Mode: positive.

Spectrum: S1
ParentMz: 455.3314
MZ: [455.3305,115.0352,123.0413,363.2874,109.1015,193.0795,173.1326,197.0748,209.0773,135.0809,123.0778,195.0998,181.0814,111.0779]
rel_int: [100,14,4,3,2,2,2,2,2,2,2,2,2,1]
label: ["C24H48NaO6+ precursor","C3H8NaO3+","C5H8NaO2+",null,"C8H13+",null,"C13H17+",null,null,"C9H11O+","C6H12NaO+",null,"C8H14NaO3+","C5H12NaO+"]
Annotation: Ion formula probably C24H48NaO6+. This scan alone may not settle the call. Retention time: 7.3 min.

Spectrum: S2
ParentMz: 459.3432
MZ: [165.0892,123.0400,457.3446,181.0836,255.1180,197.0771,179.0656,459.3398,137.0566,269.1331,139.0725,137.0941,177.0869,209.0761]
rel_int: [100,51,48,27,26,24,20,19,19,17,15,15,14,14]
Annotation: Ion formula probably C29H47O4+. Some main peaks are unassigned, so the spectrum may be mixed. Retention time: 8.1 min.

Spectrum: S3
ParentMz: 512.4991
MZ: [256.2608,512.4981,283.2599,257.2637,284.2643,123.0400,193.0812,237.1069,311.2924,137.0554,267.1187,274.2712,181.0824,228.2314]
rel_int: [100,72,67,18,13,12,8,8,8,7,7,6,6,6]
label: ["C16H34NO+","C32H66NO3+ precursor","C18H35O2+",null,null,null,null,null,"C20H39O2+",null,null,"C16H36NO2+",null,"C14H30NO+"]
Annotation: Ion formula probably C32H66NO3+. This scan alone may not settle the call. Retention time: 9.0 min.

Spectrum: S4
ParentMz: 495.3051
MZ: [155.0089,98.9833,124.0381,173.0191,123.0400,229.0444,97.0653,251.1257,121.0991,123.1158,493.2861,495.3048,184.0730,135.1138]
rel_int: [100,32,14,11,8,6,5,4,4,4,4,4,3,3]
label: ["C3H8O5P+","H4O4P+",null,"C3H10O6P+",null,"C6H14O7P+","C6H9O+","C14H19O4+","C9H13+","C9H15+",null,"C24H48O8P+ precursor",null,null]
Annotation: A weak lead: LPG O-18:2, C24H47O8P, [M+H]+. Retention time: 7.1 min.

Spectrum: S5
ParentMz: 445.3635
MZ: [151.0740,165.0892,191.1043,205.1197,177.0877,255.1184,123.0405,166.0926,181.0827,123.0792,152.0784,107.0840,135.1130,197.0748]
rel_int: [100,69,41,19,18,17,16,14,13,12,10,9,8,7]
label: ["C9H11O2+","C10H13O2+","C12H15O2+","C13H17O2+",null,null,null,null,null,"C8H11O+",null,"C8H11+",null,null]
Annotation: Ion formula probably C29H49O3+. This scan alone may not settle the call. Retention time: 8.4 min.

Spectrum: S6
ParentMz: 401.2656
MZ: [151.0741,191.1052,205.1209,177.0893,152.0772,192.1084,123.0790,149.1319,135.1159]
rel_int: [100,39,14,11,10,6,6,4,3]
label: ["C9H11O2+","C12H15O2+","C13H17O2+ (loss of C12H20O2)","C11H13O2+",null,null,"C8H11O+",null,null]
Annotation: [M+H]+ of C25H36O4; best candidate, uncertain: 11'-carboxy-gamma-tocotrienol, CC(=CCCC1(C)CCc2cc(O)c(C)c(C)c2O1)CCC=C(C)CCC(=O)O. Class: Prenol lipids. Retention time: 7.1 min.
Structure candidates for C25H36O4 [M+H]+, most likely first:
11'-carboxy-gamma-tocotrienol, CC(=CCCC1(C)CCc2cc(O)c(C)c(C)c2O1)CCC=C(C)CCC(=O)O (0.58)
not listed (0.42)

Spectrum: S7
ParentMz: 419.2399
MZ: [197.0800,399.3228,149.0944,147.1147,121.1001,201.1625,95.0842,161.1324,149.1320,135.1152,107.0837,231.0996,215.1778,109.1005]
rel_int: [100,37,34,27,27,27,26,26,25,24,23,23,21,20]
label: ["C10H13O4+",null,"C10H13O+","C11H15+","C9H13+","C15H21+","C7H11+","C12H17+","C11H17+","C10H15+","C8H11+","C14H15O3+ (loss of C10H20O3)","C16H23+","C8H13+"]
Annotation: The ion is C24H35O6+. This scan alone may not settle the call. Retention time: 6.9 min.

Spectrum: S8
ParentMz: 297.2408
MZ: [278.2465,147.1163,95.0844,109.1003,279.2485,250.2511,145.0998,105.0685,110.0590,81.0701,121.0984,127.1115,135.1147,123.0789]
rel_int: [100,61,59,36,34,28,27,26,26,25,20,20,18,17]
label: [null,"C11H15+ (loss of C7H18O3)","C7H11+","C8H13+ (loss of C10H20O3)",null,null,"C11H13+ (loss of C7H20O3)","C8H9+ (loss of C10H24O3)",null,"C6H9+",null,"C8H15O+ (loss of C10H18O2)","C10H15+ (loss of C8H18O3)","C8H11O+ (loss of C10H22O2)"]
Annotation: Ion formula probably C18H33O3+. Retention time: 7.0 min.

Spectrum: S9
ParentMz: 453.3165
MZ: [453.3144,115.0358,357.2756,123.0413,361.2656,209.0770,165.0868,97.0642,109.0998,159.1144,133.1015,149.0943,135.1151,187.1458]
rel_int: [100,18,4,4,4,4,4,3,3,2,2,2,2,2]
label: ["C24H46NaO6+ precursor","C3H8NaO3+",null,"C5H8NaO2+","C21H38NaO3+ (loss of C3H8O3)","C9H14NaO4+","C8H14NaO2+","C6H9O+",null,null,"C10H13+",null,null,null]
Annotation: Ion formula probably C24H46NaO6+. This scan alone may not settle the call. Retention time: 6.9 min.
Structure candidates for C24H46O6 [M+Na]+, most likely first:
Sorbitan stearate, CCCCCCCCCCCCCCCCCC(=O)OCC(O)C1OCC(O)C1O (0.20)
not listed (0.80)

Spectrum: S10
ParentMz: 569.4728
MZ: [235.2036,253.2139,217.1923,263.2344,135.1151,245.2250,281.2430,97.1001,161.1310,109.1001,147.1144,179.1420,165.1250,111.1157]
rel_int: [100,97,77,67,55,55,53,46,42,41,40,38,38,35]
label: ["C16H27O+","C16H29O2+","C16H25+","C18H31O+","C10H15+","C18H29+","C18H33O2+","C7H13+","C12H17+","C8H13+","C11H15+","C12H19O+","C11H17O+","C8H15+"]
Annotation: Ion formula probably C34H65O6+. This ion alone may not settle the call. Retention time: 8.3 min.

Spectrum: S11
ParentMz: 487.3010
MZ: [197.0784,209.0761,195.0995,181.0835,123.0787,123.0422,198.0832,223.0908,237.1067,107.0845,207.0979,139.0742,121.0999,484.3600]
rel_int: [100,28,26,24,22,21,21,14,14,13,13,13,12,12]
label: ["C10H13O4+",null,"C11H15O3+","C10H13O3+","C8H11O+","C7H7O2+",null,null,null,"C8H11+",null,"C8H11O2+","C9H13+",null]
Annotation: Ion formula probably C29H43O6+. This scan alone may not settle the call. Retention time: 7.9 min.

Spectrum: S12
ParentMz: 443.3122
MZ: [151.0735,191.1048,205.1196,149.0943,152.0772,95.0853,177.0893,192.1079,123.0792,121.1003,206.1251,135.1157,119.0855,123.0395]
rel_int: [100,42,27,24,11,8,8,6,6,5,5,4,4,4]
label: ["C9H11O2+","C12H15O2+","C13H17O2+","C10H13O+",null,"C7H11+","C11H13O2+",null,"C8H11O+","C9H13+",null,"C10H15+","C9H11+",null]
Annotation: [M+H]+ of C28H42O4; a weak lead is CC(=CCCC1(C)CCc2c(C)c(O)cc(C)c2O1)CCC=C(C)CCCC(C)C(=O)O or something close to it. Class: Prenol lipids. Retention time: 7.8 min.
Structure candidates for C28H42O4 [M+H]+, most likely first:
CC(=CCCC1(C)CCc2c(C)c(O)cc(C)c2O1)CCC=C(C)CCCC(C)C(=O)O (0.08)
COc1cc(C)c2c(c1)CCC(C)(CCC=C(C)CCC=C(C)CCCC(C)C(=O)O)O2 (0.08)
CC(=CCCC1(C)CCc2cc(O)c(C)c(C)c2O1)CCC=C(C)CCCC(C)C(=O)O (in silico) (0.07)
COC(=O)C(C)CCCC(C)=CCCC(C)=CCCC1(C)CCc2cc(O)cc(C)c2O1 (0.04)
not listed (0.73)

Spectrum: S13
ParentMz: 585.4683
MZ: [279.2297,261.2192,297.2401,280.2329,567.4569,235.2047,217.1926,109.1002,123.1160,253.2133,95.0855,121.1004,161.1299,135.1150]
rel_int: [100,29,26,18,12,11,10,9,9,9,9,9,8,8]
label: ["C18H31O2+","C18H29O+","C18H33O3+",null,"C34H63O6+ (loss of H2O)","C16H27O+","C16H25+","C8H13+","C9H15+","C16H29O2+","C7H11+","C9H13+","C12H17+","C10H15+"]
Annotation: Ion formula probably C34H65O7+. Retention time: 7.4 min.

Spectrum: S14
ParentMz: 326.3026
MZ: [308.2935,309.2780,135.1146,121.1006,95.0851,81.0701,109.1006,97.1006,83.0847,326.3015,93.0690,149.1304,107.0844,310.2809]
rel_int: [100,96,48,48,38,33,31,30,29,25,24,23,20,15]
label: ["C20H38NO+ (loss of H2O)","C20H37O2+ (loss of NH3)","C10H15+ (loss of C10H25NO2)","C9H13+","C7H11+","C6H9+","C8H13+","C7H13+","C6H11+","C20H40NO2+ precursor","C7H9+","C11H17+ (loss of C9H23NO2)","C8H11+",null]
Annotation: A weak lead: NAE 18:1, C20H39NO2, [M+H]+. Retention time: 7.7 min.

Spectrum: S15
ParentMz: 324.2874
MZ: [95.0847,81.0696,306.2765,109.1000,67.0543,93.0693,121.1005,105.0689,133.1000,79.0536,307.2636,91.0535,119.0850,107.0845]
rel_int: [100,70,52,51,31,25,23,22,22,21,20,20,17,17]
label: ["C7H11+","C6H9+","C20H36NO+ (loss of H2O)","C8H13+","C5H7+","C7H9+","C9H13+","C8H9+","C10H13+ (loss of C10H25NO2)","C6H7+","C20H35O2+ (loss of NH3)","C7H7+","C9H11+","C8H11+"]
Annotation: Likely formula C20H37NO2 ([M+H]+, ion C20H38NO2+). Retention time: 7.2 min.

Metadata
Sample origin: Mus musculus
Mass spectrometer: maXis
Preparation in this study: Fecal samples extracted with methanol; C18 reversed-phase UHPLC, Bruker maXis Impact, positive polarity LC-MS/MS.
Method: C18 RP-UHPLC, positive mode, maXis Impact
Material: feces
Extract: methanol
Data set: SEED Mouse Fecal
Repository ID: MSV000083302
